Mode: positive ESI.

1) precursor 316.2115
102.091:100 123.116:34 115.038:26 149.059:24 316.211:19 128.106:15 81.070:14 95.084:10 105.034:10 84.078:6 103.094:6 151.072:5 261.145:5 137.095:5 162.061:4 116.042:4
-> Likely formula C16H29NO5 ([M+H]+, ion C16H30NO5+). Class: Fatty Acyls. Confidence 0.88. Retention time: 2.2 min.
Ranked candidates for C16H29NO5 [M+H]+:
COC(=O)CCC(=O)OCCN1C(C)(C)CC(O)CC1(C)C (0.21)
COC(=O)CCC(=O)OC1CC(C)(C)N(CCO)C(C)(C)C1 (in silico) (0.06)
other (0.73)

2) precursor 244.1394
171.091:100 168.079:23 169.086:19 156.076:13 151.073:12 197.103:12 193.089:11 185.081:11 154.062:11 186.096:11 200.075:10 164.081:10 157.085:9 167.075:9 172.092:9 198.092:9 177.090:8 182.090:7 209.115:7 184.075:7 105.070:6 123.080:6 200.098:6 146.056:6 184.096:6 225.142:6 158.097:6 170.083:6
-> By mass alone: 156.076 C6H10N3O2+. Retention time: 1.5 min.

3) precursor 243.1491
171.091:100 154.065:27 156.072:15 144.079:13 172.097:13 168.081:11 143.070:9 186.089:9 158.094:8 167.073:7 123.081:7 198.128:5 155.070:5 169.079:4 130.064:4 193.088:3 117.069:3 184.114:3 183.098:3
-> By mass alone: 171.091 C11H11N2+, 123.081 C8H11O+. Tentative formulas, best first: C15H19N2O+ (score 0.77, explains 46%). The first would be C15H18N2O as [M+H]+. Retention time: 0.8 min.

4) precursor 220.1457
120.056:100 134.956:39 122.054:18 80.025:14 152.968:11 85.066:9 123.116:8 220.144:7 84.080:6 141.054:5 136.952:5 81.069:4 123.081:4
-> Ion formula probably C11H23ClNO+. This spectrum alone may not be enough to confirm it. Confidence 0.64. Retention time: 0.5 min.

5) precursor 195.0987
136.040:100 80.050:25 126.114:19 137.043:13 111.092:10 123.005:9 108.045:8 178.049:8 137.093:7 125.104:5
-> No confident match or formula. Retention time: 1.2 min.

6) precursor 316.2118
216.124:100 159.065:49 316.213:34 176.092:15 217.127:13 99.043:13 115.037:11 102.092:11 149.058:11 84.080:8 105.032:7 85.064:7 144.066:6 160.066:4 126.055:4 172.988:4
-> The ion is C16H30NO5+. This scan alone may not settle the call. Retention time: 1.5 min.

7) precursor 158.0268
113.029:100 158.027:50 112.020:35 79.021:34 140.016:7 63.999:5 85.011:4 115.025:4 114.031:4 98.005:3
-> Precursor loses CH2O2 to 112.020. Likely formula C6H7NO2S ([M+H]+, ion C6H8NO2S+). This scan alone may not settle the call. Confidence 0.85. Retention time: 0.5 min.

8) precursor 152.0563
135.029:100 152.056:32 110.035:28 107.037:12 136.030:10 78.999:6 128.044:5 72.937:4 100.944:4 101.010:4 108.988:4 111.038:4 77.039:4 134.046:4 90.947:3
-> Precursor loses NH3 to 135.029. The ion is C5H6N5O+. Class: Imidazopyrimidines. This scan alone may not settle the call. Confidence 0.98. Retention time: 0.3 min.

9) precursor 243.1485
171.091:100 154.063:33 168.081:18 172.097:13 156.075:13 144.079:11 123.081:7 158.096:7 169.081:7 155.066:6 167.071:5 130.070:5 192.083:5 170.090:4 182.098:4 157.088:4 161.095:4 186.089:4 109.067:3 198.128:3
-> By mass alone: 171.091 C11H11N2+, 158.096 C11H12N+, 123.081 C8H11O+. Retention time: 0.8 min.

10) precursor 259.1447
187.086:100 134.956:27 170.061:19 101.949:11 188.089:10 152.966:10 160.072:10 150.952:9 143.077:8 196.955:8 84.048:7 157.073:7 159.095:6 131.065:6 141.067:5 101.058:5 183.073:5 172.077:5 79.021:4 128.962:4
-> Likely formula C15H18N2O2 ([M+H]+, ion C15H19N2O2+). This scan alone may not settle the call. Confidence 0.81. Retention time: 0.5 min.

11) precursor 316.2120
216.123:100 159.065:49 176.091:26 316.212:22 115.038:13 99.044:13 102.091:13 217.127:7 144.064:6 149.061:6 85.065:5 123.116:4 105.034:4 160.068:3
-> [M+H]+ of C16H29NO5; best candidate, uncertain: COC(=O)CCC(=O)OCCN1C(C)(C)CC(O)CC1(C)C. Confidence 0.54. Retention time: 1.5 min.
Ranked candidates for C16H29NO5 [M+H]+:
COC(=O)CCC(=O)OCCN1C(C)(C)CC(O)CC1(C)C (0.54)
C=C(CC(=O)OC)OOCCN1C(C)(C)CC(O)CC1(C)C (0.06)
COC(=O)CCC(=O)OCCN1C(C)(C)CCC(O)C1(C)C (0.03)
other (0.37)

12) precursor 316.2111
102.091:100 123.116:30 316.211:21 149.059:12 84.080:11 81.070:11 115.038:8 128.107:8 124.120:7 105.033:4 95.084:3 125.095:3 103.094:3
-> Likely formula C16H29NO5 ([M+H]+, ion C16H30NO5+). Class: Fatty Acyls. Confidence 0.89. Retention time: 2.2 min.
Ranked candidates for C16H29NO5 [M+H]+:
COC(=O)CCC(=O)OCCN1C(C)(C)CC(O)CC1(C)C (0.11)
CC1(C)CC(OC(=O)CCCC(=O)O)CC(C)(C)N1CCO (in silico) (0.03)
COC(=O)CCC(=O)OC1CC(C)(C)N(CCO)C(C)(C)C1 (in silico) (0.03)
other (0.83)

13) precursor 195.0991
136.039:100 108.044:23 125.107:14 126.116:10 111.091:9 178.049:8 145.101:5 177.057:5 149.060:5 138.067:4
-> By mass alone: 125.107 C7H13N2+. Retention time: 1.2 min.

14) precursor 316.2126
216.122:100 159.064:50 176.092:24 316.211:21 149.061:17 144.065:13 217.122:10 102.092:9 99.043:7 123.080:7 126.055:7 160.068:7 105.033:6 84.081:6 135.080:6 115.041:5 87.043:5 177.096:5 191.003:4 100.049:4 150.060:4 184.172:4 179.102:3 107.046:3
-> [M+H]+ of C16H29NO5; a weak lead is COC(=O)CCC(=O)OCCN1C(C)(C)CC(O)CC1(C)C or something close to it. Confidence 0.52. Retention time: 1.5 min.
Ranked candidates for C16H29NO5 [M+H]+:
COC(=O)CCC(=O)OCCN1C(C)(C)CC(O)CC1(C)C (0.41)
C=C(CC(=O)OC)OOCCN1C(C)(C)CC(O)CC1(C)C (0.07)
COC(=O)CCC(=O)OCCN1C(C)(C)CCC(O)C1(C)C (0.05)
other (0.47)

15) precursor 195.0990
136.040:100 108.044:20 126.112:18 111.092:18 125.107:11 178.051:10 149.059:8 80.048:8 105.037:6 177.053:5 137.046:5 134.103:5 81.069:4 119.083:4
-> By mass alone: 125.107 C7H13N2+. Retention time: 1.2 min.

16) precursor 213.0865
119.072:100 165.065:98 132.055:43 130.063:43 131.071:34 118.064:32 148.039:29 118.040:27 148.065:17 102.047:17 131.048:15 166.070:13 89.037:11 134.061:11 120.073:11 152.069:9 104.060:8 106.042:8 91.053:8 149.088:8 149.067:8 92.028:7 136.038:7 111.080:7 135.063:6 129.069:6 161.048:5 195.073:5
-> By mass alone: 129.069 C10H9+, 91.053 C7H7+. Retention time: 0.5 min.

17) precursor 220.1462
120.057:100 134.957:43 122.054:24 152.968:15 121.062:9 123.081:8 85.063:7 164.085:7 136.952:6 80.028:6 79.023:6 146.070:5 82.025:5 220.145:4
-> Ion formula probably C11H23ClNO+. This spectrum alone may not be enough to confirm it. Confidence 0.68. Retention time: 0.5 min.
Ranked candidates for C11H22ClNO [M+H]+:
CC1(C)CC(O)CC(C)(C)N1CCCl (in silico) (0.11)
other (0.89)

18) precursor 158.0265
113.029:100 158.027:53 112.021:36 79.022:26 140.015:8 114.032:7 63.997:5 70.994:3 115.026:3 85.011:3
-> Precursor loses CH2O2 to 112.021. Likely Cc1ncsc1CC(=O)O (C6H7NO2S, [M+H]+). Confidence 0.73. Retention time: 0.6 min.
Ranked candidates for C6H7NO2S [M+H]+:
Cc1ncsc1CC(=O)O (0.73)
other (0.27)

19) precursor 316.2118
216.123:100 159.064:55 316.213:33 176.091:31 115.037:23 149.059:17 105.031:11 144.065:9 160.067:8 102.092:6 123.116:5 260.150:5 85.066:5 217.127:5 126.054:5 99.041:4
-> [M+H]+ of C16H29NO5; best candidate, uncertain: COC(=O)CCC(=O)OCCN1C(C)(C)CC(O)CC1(C)C. Confidence 0.53. Retention time: 1.5 min.
Ranked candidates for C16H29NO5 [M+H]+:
COC(=O)CCC(=O)OCCN1C(C)(C)CC(O)CC1(C)C (0.53)
C=C(CC(=O)OC)OOCCN1C(C)(C)CC(O)CC1(C)C (0.06)
COC(=O)CCC(=O)OCCN1C(C)(C)CCC(O)C1(C)C (0.03)
other (0.38)

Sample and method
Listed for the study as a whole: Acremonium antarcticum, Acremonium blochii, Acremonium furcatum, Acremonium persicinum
Acquired on: impact HD
Preparation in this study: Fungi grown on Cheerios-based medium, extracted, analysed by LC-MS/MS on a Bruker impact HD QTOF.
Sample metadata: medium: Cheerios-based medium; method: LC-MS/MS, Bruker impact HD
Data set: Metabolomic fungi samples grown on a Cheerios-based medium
